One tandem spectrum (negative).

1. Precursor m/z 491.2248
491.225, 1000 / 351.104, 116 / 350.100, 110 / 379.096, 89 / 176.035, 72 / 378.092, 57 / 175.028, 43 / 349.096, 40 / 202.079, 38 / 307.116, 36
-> Ion formula probably C32H29N2O3-. The selected precursor is its M+2 isotope peak.
